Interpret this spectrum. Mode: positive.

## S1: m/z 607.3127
vs, >50%:
589.303,180.102 [C10H14NO2+]
s, 20-50%:
607.305 [C33H43N4O7+ precursor],590.306,465.231 [C22H33N4O7+],305.154 [C21H21O2+],303.176,302.157 [C12H22N4O5+•],301.155 [C20H19N3+•],168.102 [C9H14NO2+],166.088,148.074 [C9H10NO+],133.087,89.059
Annotation: Ion formula probably C33H43N4O7+. Class: Tetrapyrroles and derivatives. Eluted at 4.2 min.
Ranked candidates for C33H42N4O7 [M+H]+: CCC1=C(C)C(Cc2[nH]c(CC34NC(C=C5NC(=O)C(C)C5CC)=C(C)C3(CCC(=O)O)O4)c(CCC(=O)O)c2C)=NC1=O (0.21); CCc1c(O)[nH]c(C=c2[nH]c(Cc3[nH]c(C=C4NC(=O)C(C)C4CC)c(C)c3CCC(=O)O)c(CCC(=O)O)c2=CO)c1C (0.09); other (0.70)

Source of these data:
Source: Homo sapiens
Mass spectrometer: maXis
Study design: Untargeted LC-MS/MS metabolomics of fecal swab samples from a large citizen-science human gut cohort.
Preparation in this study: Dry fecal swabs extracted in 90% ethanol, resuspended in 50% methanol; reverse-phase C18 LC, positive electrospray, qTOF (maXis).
Clinical group: unhealthy (not otherwise specified)
Extract: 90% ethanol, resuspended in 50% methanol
Material: feces
Data set: AmericanGut3K dataset
